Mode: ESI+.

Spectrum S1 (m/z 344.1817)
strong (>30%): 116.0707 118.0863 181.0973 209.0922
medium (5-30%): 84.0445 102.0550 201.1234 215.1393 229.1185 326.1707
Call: Main product ions: 209.0922 C10H13N2O3+, 181.0973 C9H13N2O2+, 118.0863 C5H12NO2+. [M+H]+ of C15H25N3O6; probably Glu-Val-Pro, CC(C)C(NC(=O)C(N)CCC(=O)O)C(=O)N1CCCC1C(=O)O or a near isomer. Class: Carboxylic acids and derivatives. Elutes at 0.5 min.
Candidates for C15H25N3O6 [M+H]+, with the chance of each: Glu-Val-Pro, CC(C)C(NC(=O)C(N)CCC(=O)O)C(=O)N1CCCC1C(=O)O 0.71 | none of these 0.29

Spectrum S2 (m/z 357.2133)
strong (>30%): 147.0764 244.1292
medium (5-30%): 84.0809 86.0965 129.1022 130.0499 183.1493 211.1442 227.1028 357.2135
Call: Peaks explained: 244.1292 C10H18N3O4+, 183.1493 C10H19N2O+, 147.0764 C5H11N2O3+. Tentatively Ile-Pro-Gln, CCC(C)C(N)C(=O)N1CCCC1C(=O)NC(CCC(N)=O)C(=O)O or a related isomer (C16H28N4O5, [M+H]+). Elutes at 0.5 min.
Candidates for C16H28N4O5 [M+H]+, with the chance of each: Ile-Pro-Gln, CCC(C)C(N)C(=O)N1CCCC1C(=O)NC(CCC(N)=O)C(=O)O 0.38 | Leu-Pro-Gln, CC(C)CC(N)C(=O)N1CCCC1C(=O)NC(CCC(N)=O)C(=O)O 0.20 | none of these 0.42

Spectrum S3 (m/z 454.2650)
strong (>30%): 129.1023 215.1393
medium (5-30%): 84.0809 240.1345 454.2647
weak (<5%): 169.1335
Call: Ion formula probably C21H36N5O6+. This spectrum alone may not be enough to confirm it. Elutes at 0.6 min.

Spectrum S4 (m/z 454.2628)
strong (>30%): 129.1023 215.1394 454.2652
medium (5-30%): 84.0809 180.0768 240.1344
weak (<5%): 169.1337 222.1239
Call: Fragments with one fitting formula: 129.1023 C6H13N2O+, 84.0809 C5H10N+. Elutes at 0.6 min.

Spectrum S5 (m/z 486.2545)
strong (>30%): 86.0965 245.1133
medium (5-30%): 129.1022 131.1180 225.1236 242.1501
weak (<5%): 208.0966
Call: Ion formula probably C21H36N5O8+. Elutes at 0.7 min.

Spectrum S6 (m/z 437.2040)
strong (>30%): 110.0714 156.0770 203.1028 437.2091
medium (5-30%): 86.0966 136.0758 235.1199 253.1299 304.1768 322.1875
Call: Fragments with one fitting formula: 156.0770 C6H10N3O2+, 136.0758 C8H10NO+, 110.0714 C5H8N3+, 86.0966 C5H12N+. Elutes at 0.7 min.

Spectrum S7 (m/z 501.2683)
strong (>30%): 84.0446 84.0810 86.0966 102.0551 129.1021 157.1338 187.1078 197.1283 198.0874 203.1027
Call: Ion formula probably C21H37N6O8+. This scan alone may not settle the call. Elutes at 0.7 min.

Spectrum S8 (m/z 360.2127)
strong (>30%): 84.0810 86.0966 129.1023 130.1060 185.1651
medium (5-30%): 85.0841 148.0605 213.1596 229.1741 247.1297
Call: Main product ions: 129.1023 C6H13N2O+, 86.0966 C5H12N+. Tentatively Leu-Val-Glu, CC(C)CC(N)C(=O)NC(C(=O)NC(CCC(=O)O)C(=O)O)C(C)C or a related isomer (C16H29N3O6, [M+H]+). Class: Polypeptides. Elutes at 0.7 min.
Candidates for C16H29N3O6 [M+H]+, with the chance of each: Val-Ile-Glu, CCC(C)C(NC(=O)C(N)C(C)C)C(=O)NC(CCC(=O)O)C(=O)O 0.06 | Leu-Val-Glu, CC(C)CC(N)C(=O)NC(C(=O)NC(CCC(=O)O)C(=O)O)C(C)C 0.04 | Ile-Val-Glu, CCC(C)C(N)C(=O)NC(C(=O)NC(CCC(=O)O)C(=O)O)C(C)C 0.04 | none of these 0.86

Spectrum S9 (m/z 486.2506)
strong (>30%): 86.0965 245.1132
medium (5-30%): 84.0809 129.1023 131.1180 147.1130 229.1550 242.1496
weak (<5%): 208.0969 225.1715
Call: Fragments with one fitting formula: 147.1130 C6H15N2O2+, 131.1180 C6H15N2O+, 129.1023 C6H13N2O+, 86.0965 C5H12N+, 84.0809 C5H10N+. Elutes at 0.7 min.

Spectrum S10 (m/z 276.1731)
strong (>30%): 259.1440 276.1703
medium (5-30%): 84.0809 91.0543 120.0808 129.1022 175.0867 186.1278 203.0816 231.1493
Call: Fragments with one fitting formula: 129.1022 C6H13N2O+, 120.0808 C8H10N+, 91.0543 C7H7+, 84.0809 C5H10N+. Elutes at 0.7 min.

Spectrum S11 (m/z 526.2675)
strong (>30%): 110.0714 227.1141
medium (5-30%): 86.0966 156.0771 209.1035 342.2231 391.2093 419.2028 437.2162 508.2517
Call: Fragments with one fitting formula: 156.0771 C6H10N3O2+, 110.0714 C5H8N3+, 86.0966 C5H12N+. Elutes at 0.7 min.

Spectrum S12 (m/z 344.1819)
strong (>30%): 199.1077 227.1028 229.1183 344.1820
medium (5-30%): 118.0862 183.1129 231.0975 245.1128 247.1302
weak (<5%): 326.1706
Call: Fragment formulas: 229.1183 C10H17N2O4+, 227.1028 C10H15N2O4+, 199.1077 C9H15N2O3+, 183.1129 C9H15N2O2+. Tentatively Pro-Glu-Val, CC(C)C(NC(=O)C(CCC(=O)O)NC(=O)C1CCCN1)C(=O)O or a related isomer (C15H25N3O6, [M+H]+). Elutes at 0.7 min.
Candidates for C15H25N3O6 [M+H]+, with the chance of each: Pro-Glu-Val, CC(C)C(NC(=O)C(CCC(=O)O)NC(=O)C1CCCN1)C(=O)O 0.62 | none of these 0.38

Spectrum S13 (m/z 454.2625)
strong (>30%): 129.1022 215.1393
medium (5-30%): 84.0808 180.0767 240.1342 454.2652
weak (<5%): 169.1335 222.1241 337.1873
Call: Fragments with one fitting formula: 129.1022 C6H13N2O+, 84.0808 C5H10N+. Elutes at 0.7 min.

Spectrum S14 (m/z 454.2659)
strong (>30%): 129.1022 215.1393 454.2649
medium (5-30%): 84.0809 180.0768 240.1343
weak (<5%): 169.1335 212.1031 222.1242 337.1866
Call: Ion formula probably C21H36N5O6+. This spectrum alone may not be enough to confirm it. Elutes at 0.7 min.

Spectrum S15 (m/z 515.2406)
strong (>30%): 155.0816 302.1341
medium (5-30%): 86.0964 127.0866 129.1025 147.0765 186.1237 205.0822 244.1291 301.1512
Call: Fragments with one fitting formula: 155.0816 C7H11N2O2+, 147.0765 C5H11N2O3+, 129.1025 C6H13N2O+, 127.0866 C6H11N2O+, 86.0964 C5H12N+. Elutes at 0.8 min.

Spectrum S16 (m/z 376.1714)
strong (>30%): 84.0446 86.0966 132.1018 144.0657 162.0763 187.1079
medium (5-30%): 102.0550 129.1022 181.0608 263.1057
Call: Tentatively Glu-Asp-Ile, CCC(C)C(NC(=O)C(CC(=O)O)NC(=O)C(N)CCC(=O)O)C(=O)O or a related isomer (C15H25N3O8, [M+H]+). This scan alone may not settle the call. Elutes at 0.8 min.
Candidates for C15H25N3O8 [M+H]+, with the chance of each: Glu-Asp-Ile, CCC(C)C(NC(=O)C(CC(=O)O)NC(=O)C(N)CCC(=O)O)C(=O)O 0.23 | Glu-Asp-Leu, CC(C)CC(NC(=O)C(CC(=O)O)NC(=O)C(N)CCC(=O)O)C(=O)O 0.04 | none of these 0.73

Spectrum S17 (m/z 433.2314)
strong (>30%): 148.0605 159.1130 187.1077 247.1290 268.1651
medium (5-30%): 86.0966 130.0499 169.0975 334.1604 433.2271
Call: Fragments with one fitting formula: 169.0975 C8H13N2O2+, 159.1130 C7H15N2O2+, 148.0605 C5H10NO4+, 130.0499 C5H8NO3+, 86.0966 C5H12N+. Elutes at 0.8 min.

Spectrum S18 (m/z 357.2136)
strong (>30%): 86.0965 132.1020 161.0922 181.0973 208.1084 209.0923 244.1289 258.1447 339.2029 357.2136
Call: Likely formula C16H28N4O5 ([M+H]+, ion C16H29N4O5+). This scan alone may not settle the call. Elutes at 0.8 min.
Candidates for C16H28N4O5 [M+H]+, with the chance of each: Gln-Pro-Leu, CC(C)CC(NC(=O)C1CCCN1C(=O)C(N)CCC(N)=O)C(=O)O 0.24 | Gln-Pro-Ile, CCC(C)C(NC(=O)C1CCCN1C(=O)C(N)CCC(N)=O)C(=O)O 0.14 | none of these 0.62

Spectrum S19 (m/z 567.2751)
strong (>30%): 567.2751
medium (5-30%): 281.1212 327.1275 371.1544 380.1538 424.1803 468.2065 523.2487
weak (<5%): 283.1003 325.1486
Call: Fragments: 468.2065 C18H31N5NaO8+, 424.1803 C16H27N5NaO7+, 380.1538 C14H23N5NaO6+. Likely formula C23H40N6O9 ([M+Na]+, ion C23H40N6NaO9+). Elutes at 0.9 min.
Candidates for C23H40N6O9 [M+Na]+, with the chance of each: CC(C)C(NC(=O)C1CCCN1C(=O)C(NC(=O)C(CCC(N)=O)NC(=O)C(N)C(C)O)C(C)O)C(=O)O (in silico) 0.18 | none of these 0.82

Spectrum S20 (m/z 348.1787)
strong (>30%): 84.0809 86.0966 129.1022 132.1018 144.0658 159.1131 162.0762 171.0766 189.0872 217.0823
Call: Fragments with one fitting formula: 171.0766 C7H11N2O3+, 162.0762 C6H12NO4+, 159.1131 C7H15N2O2+, 144.0658 C6H10NO3+, 132.1018 C6H14NO2+, 129.1022 C6H13N2O+, 86.0966 C5H12N+, 84.0809 C5H10N+. Elutes at 0.9 min.

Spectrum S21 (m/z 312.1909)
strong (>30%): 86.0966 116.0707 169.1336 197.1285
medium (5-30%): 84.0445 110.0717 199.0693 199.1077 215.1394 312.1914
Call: Main product ions: 197.1285 C10H17N2O2+, 169.1336 C9H17N2O+, 116.0707 C5H10NO2+. Likely formula C15H25N3O4 ([M+H]+, ion C15H26N3O4+). Elutes at 0.9 min.

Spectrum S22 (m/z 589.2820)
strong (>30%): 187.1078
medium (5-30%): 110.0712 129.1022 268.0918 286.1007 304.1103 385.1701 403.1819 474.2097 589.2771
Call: Likely formula C24H40N6O11 ([M+H]+, ion C24H41N6O11+). This scan alone may not settle the call. Elutes at 0.9 min.

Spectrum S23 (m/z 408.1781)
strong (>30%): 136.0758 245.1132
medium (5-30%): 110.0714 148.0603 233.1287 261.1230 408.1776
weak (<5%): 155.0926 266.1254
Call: Assigned ions: 245.1132 C10H17N2O5+, 136.0758 C8H10NO+, 110.0714 C5H8N3+. [M+H]+ of C19H25N3O7; probably Tyr-Pro-Glu, NC(Cc1ccc(O)cc1)C(=O)N1CCCC1C(=O)NC(CCC(=O)O)C(=O)O or a near isomer. Class: Polypeptides. Elutes at 0.9 min.
Candidates for C19H25N3O7 [M+H]+, with the chance of each: Tyr-Pro-Glu, NC(Cc1ccc(O)cc1)C(=O)N1CCCC1C(=O)NC(CCC(=O)O)C(=O)O 0.75 | none of these 0.25

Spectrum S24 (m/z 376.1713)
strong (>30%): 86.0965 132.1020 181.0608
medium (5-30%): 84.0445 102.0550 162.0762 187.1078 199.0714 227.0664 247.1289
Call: Tentatively Glu-Asp-Ile, CCC(C)C(NC(=O)C(CC(=O)O)NC(=O)C(N)CCC(=O)O)C(=O)O or a related isomer (C15H25N3O8, [M+H]+). Class: Polypeptides. Elutes at 0.9 min.
Candidates for C15H25N3O8 [M+H]+, with the chance of each: Glu-Asp-Ile, CCC(C)C(NC(=O)C(CC(=O)O)NC(=O)C(N)CCC(=O)O)C(=O)O 0.28 | Glu-Asp-Leu, CC(C)CC(NC(=O)C(CC(=O)O)NC(=O)C(N)CCC(=O)O)C(=O)O 0.05 | none of these 0.67

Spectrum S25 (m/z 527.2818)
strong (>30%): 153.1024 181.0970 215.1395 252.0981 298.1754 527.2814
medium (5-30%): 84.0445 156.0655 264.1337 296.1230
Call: Fragment formulas: 298.1754 C14H24N3O4+, 252.0981 C11H14N3O4+, 215.1395 C10H19N2O3+, 153.1024 C8H13N2O+. Ion formula probably C23H39N6O8+. Elutes at 0.9 min.

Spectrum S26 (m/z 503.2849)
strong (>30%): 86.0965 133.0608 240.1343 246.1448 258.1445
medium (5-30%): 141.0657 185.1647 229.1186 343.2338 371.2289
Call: Main product ions: 258.1445 C11H20N3O4+, 246.1448 C10H20N3O4+, 240.1343 C11H18N3O3+, 185.1647 C10H21N2O+, 133.0608 C4H9N2O3+, 86.0965 C5H12N+. Likely formula C21H38N6O8 ([M+H]+, ion C21H39N6O8+). Elutes at 0.9 min.

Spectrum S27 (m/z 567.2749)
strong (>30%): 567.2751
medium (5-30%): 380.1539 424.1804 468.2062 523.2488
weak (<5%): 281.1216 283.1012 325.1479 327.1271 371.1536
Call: Assigned ions: 523.2488 C21H36N6NaO8+, 468.2062 C18H31N5NaO8+, 424.1804 C16H27N5NaO7+. Likely formula C23H40N6O9 ([M+Na]+, ion C23H40N6NaO9+). Elutes at 0.9 min.
Candidates for C23H40N6O9 [M+Na]+, with the chance of each: CC(C)C(NC(=O)C1CCCN1C(=O)C(NC(=O)C(CCC(N)=O)NC(=O)C(N)C(C)O)C(C)O)C(=O)O (in silico) 0.18 | none of these 0.82

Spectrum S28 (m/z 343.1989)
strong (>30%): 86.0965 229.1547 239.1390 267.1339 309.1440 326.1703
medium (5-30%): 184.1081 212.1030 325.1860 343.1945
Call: Main product ions: 239.1390 C12H19N2O3+, 229.1547 C11H21N2O3+. Ion formula probably C15H27N4O5+. Elutes at 0.9 min.

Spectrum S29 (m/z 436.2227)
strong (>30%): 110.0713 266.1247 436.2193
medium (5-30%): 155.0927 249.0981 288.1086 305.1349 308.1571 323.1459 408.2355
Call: Fragments with one fitting formula: 155.0927 C6H11N4O+, 110.0713 C5H8N3+. Elutes at 1.0 min.

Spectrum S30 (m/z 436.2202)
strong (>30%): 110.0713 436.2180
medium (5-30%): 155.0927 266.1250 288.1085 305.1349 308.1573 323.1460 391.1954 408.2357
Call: Fragments with one fitting formula: 155.0927 C6H11N4O+, 110.0713 C5H8N3+. Elutes at 1.0 min.

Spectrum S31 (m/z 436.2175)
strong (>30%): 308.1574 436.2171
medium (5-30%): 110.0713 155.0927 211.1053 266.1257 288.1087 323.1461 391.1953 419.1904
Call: Ion formula probably C18H31N5NaO6+. This scan alone may not settle the call. Elutes at 1.0 min.

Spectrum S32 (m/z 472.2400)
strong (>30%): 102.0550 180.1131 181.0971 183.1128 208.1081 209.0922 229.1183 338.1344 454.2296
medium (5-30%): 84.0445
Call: Assigned ions: 454.2296 C20H32N5O7+, 208.1081 C10H14N3O2+. Likely formula C20H33N5O8 ([M+H]+, ion C20H34N5O8+). Elutes at 1.0 min.
Candidates for C20H33N5O8 [M+H]+, with the chance of each: CC(C)C(NC(=O)C(CCC(=O)O)NC(=O)C1CCCN1C(=O)C(N)CCC(N)=O)C(=O)O (in silico) 0.13 | CC(C)C(NC(=O)C(CCC(=O)O)NC(=O)C(CCC(N)=O)NC(=O)C1CCCN1)C(=O)O (in silico) 0.03 | none of these 0.84

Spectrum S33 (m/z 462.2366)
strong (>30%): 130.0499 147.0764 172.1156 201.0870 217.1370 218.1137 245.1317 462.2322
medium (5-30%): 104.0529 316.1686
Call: Fragments: 218.1137 C8H16N3O4+, 217.1370 C10H21N2OS+, 201.0870 C8H13N2O4+, 172.1156 C9H18NS+, 147.0764 C5H11N2O3+, 130.0499 C5H8NO3+. Likely formula C19H35N5O6S ([M+H]+, ion C19H36N5O6S+). Elutes at 1.0 min.

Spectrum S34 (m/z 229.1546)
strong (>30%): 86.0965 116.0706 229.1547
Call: Tentatively H-Ile-Pro-OH, CCC(C)C(N)C(=O)N1CCCC1C(=O)O or a related isomer (C11H20N2O3, [M+H]+). Class: Carboxylic acids and derivatives. Elutes at 1.0 min.
Candidates for C11H20N2O3 [M+H]+, with the chance of each: H-Ile-Pro-OH, CCC(C)C(N)C(=O)N1CCCC1C(=O)O 0.40 | Leucylproline, CC(C)CC(N)C(=O)N1CCCC1C(=O)O 0.15 | none of these 0.45

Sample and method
Sample origin: Bacillus subtilis
Instrument: Q-Exactive
Study design: LC-MS/MS data from Bacillus subtilis cultures used as test data for an MZmine and GNPS tutorial. The design compares a wild type with a surfactin (srf) knockout and a post-interaction sample.
Run details: genotype: wild type
Data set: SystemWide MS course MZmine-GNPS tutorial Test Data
Keywords: Metabolomics, MZmine, GNPS, test data
